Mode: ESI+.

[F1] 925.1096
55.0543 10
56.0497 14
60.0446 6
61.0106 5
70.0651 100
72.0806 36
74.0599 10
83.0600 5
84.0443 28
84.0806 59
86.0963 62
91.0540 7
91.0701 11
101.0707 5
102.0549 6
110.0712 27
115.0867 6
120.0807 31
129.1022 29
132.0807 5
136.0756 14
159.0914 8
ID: By mass alone: 129.1022 C6H13N2O+, 120.0807 C8H10N+, 110.0712 C5H8N3+, 86.0963 C5H12N+, 84.0806 C5H10N+, 84.0443 C4H6NO+, 72.0806 C4H10N+, 70.0651 C4H8N+. RT 5.0 min.

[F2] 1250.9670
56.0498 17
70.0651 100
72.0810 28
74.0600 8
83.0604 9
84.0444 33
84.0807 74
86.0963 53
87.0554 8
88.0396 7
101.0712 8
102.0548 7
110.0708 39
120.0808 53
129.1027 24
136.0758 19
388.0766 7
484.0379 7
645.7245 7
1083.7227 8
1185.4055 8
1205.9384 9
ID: By mass alone: 129.1027 C6H13N2O+, 120.0808 C8H10N+, 110.0708 C5H8N3+, 86.0963 C5H12N+, 84.0807 C5H10N+, 84.0444 C4H6NO+, 72.0810 C4H10N+, 70.0651 C4H8N+. RT 5.0 min.

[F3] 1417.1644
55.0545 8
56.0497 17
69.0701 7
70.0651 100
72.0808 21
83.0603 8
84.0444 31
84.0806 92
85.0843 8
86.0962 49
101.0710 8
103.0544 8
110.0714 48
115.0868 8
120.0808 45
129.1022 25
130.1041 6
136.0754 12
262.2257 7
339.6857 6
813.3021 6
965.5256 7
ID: By mass alone: 129.1022 C6H13N2O+, 120.0808 C8H10N+, 110.0714 C5H8N3+, 86.0962 C5H12N+, 84.0806 C5H10N+, 84.0444 C4H6NO+, 72.0808 C4H10N+, 70.0651 C4H8N+. RT 4.9 min.

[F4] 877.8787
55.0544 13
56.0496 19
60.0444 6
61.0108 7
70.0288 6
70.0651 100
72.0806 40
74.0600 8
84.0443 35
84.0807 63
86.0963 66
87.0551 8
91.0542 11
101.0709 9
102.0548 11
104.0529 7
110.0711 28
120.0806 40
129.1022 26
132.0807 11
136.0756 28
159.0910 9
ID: By mass alone: 136.0756 C8H10NO+, 120.0806 C8H10N+, 110.0711 C5H8N3+, 86.0963 C5H12N+, 84.0807 C5H10N+, 84.0443 C4H6NO+, 72.0806 C4H10N+, 70.0651 C4H8N+. RT 5.1 min.

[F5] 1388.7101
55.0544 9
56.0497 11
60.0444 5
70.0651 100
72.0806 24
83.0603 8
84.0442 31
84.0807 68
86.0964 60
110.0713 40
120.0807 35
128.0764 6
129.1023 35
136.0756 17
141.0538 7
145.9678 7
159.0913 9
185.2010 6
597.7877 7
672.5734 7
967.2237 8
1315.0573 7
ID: By mass alone: 129.1023 C6H13N2O+, 120.0807 C8H10N+, 110.0713 C5H8N3+, 86.0964 C5H12N+, 84.0807 C5H10N+, 84.0442 C4H6NO+, 72.0806 C4H10N+, 70.0651 C4H8N+. RT 5.0 min.

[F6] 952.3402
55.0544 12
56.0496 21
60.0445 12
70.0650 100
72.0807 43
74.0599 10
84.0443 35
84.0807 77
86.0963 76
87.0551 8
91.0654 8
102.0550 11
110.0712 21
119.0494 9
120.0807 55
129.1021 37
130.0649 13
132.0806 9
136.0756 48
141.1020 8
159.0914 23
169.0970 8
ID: By mass alone: 136.0756 C8H10NO+, 129.1021 C6H13N2O+, 120.0807 C8H10N+, 86.0963 C5H12N+, 84.0807 C5H10N+, 84.0443 C4H6NO+, 72.0807 C4H10N+, 70.0650 C4H8N+. RT 5.0 min.

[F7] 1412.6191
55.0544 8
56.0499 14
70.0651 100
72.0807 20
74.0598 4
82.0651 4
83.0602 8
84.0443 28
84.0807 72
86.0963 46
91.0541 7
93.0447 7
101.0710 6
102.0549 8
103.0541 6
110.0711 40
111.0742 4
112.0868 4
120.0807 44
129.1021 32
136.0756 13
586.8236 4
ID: By mass alone: 129.1021 C6H13N2O+, 120.0807 C8H10N+, 110.0711 C5H8N3+, 86.0963 C5H12N+, 84.0807 C5H10N+, 84.0443 C4H6NO+, 72.0807 C4H10N+, 70.0651 C4H8N+. RT 4.9 min.

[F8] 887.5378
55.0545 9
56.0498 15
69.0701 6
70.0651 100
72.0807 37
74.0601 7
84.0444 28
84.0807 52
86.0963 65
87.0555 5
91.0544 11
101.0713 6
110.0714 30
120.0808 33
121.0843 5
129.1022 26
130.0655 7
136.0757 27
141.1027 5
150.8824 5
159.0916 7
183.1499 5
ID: By mass alone: 136.0757 C8H10NO+, 120.0808 C8H10N+, 110.0714 C5H8N3+, 86.0963 C5H12N+, 84.0807 C5H10N+, 84.0444 C4H6NO+, 72.0807 C4H10N+, 70.0651 C4H8N+. RT 5.0 min.

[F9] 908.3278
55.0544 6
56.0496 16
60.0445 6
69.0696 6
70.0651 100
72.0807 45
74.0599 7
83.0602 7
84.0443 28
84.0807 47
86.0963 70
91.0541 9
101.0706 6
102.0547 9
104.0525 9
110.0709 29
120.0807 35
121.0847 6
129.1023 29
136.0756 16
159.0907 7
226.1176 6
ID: By mass alone: 129.1023 C6H13N2O+, 120.0807 C8H10N+, 110.0709 C5H8N3+, 86.0963 C5H12N+, 84.0807 C5H10N+, 84.0443 C4H6NO+, 72.0807 C4H10N+, 70.0651 C4H8N+. RT 5.1 min.

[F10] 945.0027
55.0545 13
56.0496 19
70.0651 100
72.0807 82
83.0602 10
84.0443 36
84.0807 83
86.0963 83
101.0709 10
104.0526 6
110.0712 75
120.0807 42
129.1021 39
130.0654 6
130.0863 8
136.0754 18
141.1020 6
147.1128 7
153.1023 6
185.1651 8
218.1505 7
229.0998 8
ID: By mass alone: 129.1021 C6H13N2O+, 120.0807 C8H10N+, 110.0712 C5H8N3+, 86.0963 C5H12N+, 84.0807 C5H10N+, 84.0443 C4H6NO+, 72.0807 C4H10N+, 70.0651 C4H8N+. RT 4.9 min.

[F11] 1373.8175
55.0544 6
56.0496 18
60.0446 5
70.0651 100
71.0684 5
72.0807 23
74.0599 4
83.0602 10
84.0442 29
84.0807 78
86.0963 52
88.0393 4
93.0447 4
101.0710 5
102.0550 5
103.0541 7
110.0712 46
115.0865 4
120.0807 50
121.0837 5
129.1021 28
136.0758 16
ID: By mass alone: 129.1021 C6H13N2O+, 120.0807 C8H10N+, 110.0712 C5H8N3+, 86.0963 C5H12N+, 84.0807 C5H10N+, 84.0442 C4H6NO+, 72.0807 C4H10N+, 70.0651 C4H8N+. RT 4.9 min.

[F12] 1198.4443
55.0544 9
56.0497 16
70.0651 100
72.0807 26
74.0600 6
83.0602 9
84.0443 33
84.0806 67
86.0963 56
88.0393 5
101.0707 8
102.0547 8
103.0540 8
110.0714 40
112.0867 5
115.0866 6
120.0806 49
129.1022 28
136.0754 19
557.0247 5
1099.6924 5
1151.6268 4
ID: By mass alone: 129.1022 C6H13N2O+, 120.0806 C8H10N+, 110.0714 C5H8N3+, 86.0963 C5H12N+, 84.0806 C5H10N+, 84.0443 C4H6NO+, 72.0807 C4H10N+, 70.0651 C4H8N+. RT 4.9 min.

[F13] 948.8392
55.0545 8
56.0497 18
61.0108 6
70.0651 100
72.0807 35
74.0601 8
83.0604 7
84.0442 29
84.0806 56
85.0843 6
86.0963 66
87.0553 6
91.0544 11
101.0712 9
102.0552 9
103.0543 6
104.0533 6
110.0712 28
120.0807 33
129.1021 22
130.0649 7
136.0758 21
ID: By mass alone: 129.1021 C6H13N2O+, 120.0807 C8H10N+, 110.0712 C5H8N3+, 86.0963 C5H12N+, 84.0806 C5H10N+, 84.0442 C4H6NO+, 72.0807 C4H10N+, 70.0651 C4H8N+. RT 5.0 min.

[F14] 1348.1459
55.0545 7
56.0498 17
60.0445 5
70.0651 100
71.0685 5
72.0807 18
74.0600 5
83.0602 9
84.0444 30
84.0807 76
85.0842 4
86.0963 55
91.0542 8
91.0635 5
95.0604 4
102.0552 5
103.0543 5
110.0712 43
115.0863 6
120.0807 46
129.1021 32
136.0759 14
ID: By mass alone: 129.1021 C6H13N2O+, 120.0807 C8H10N+, 110.0712 C5H8N3+, 86.0963 C5H12N+, 84.0807 C5H10N+, 84.0444 C4H6NO+, 72.0807 C4H10N+, 70.0651 C4H8N+. RT 4.9 min.

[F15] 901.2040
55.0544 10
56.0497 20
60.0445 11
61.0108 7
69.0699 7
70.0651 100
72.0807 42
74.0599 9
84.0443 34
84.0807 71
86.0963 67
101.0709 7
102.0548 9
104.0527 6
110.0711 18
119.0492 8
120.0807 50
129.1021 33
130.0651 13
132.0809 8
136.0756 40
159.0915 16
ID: By mass alone: 136.0756 C8H10NO+, 129.1021 C6H13N2O+, 120.0807 C8H10N+, 86.0963 C5H12N+, 84.0807 C5H10N+, 84.0443 C4H6NO+, 72.0807 C4H10N+, 70.0651 C4H8N+. RT 5.0 min.

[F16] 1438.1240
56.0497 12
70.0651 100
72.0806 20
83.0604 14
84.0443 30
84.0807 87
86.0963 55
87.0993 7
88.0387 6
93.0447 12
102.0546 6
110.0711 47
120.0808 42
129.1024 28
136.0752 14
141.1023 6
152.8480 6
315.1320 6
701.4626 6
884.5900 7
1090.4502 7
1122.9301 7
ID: By mass alone: 129.1024 C6H13N2O+, 120.0808 C8H10N+, 110.0711 C5H8N3+, 86.0963 C5H12N+, 84.0807 C5H10N+, 84.0443 C4H6NO+, 72.0806 C4H10N+, 70.0651 C4H8N+. RT 4.9 min.

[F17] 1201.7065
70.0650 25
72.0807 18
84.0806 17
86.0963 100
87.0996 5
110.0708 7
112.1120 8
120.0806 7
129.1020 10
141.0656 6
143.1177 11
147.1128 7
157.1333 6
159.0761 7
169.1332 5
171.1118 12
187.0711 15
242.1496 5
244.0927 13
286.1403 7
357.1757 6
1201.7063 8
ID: By mass alone: 143.1177 C7H15N2O+, 129.1020 C6H13N2O+, 112.1120 C7H14N+, 110.0708 C5H8N3+, 86.0963 C5H12N+, 84.0806 C5H10N+, 72.0807 C4H10N+, 70.0650 C4H8N+. RT 5.0 min.

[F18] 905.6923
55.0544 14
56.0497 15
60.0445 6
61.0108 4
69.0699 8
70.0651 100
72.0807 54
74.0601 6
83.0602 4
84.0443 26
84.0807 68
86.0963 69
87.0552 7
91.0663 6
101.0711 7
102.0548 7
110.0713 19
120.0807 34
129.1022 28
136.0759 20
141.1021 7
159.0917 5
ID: By mass alone: 136.0759 C8H10NO+, 129.1022 C6H13N2O+, 120.0807 C8H10N+, 86.0963 C5H12N+, 84.0807 C5H10N+, 84.0443 C4H6NO+, 72.0807 C4H10N+, 70.0651 C4H8N+. RT 4.9 min.

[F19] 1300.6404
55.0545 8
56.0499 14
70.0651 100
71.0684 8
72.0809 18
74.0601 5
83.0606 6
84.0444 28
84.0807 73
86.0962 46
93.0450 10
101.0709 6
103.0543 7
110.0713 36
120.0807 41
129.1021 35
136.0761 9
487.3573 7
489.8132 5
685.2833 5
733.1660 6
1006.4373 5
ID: C64H90N11O18+; most likely C32H43N5O9 as [2M+NH4]+. No structure assigned. Likely class: Carboxylic acids and derivatives. This ion alone may not settle the call. RT 4.9 min.

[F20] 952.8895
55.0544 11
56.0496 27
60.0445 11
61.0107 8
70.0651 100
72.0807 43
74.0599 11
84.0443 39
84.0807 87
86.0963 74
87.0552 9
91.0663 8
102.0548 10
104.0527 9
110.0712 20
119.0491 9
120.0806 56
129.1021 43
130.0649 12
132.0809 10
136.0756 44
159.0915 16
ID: By mass alone: 136.0756 C8H10NO+, 129.1021 C6H13N2O+, 120.0806 C8H10N+, 86.0963 C5H12N+, 84.0807 C5H10N+, 84.0443 C4H6NO+, 72.0807 C4H10N+, 70.0651 C4H8N+. RT 5.0 min.

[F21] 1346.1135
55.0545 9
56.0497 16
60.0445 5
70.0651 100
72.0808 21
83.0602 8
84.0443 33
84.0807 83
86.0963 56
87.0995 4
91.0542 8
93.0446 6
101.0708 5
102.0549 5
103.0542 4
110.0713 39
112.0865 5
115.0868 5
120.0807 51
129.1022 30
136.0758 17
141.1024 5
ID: By mass alone: 129.1022 C6H13N2O+, 120.0807 C8H10N+, 110.0713 C5H8N3+, 86.0963 C5H12N+, 84.0807 C5H10N+, 84.0443 C4H6NO+, 72.0808 C4H10N+, 70.0651 C4H8N+. RT 4.9 min.

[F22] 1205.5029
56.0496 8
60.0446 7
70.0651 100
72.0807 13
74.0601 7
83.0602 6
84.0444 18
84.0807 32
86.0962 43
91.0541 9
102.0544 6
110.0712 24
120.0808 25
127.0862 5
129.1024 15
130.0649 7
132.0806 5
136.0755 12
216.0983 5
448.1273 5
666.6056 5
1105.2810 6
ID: By mass alone: 129.1024 C6H13N2O+, 120.0808 C8H10N+, 110.0712 C5H8N3+, 86.0962 C5H12N+, 84.0807 C5H10N+, 84.0444 C4H6NO+, 72.0807 C4H10N+, 70.0651 C4H8N+. RT 5.1 min.

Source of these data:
Species: Mus musculus
Instrument: Q Exactive
Sample metadata: extract: 70% methanol; material: cecum
Project: BAAT knockout mouse metabolome
Keywords: Mouse, bile acid, BAAT
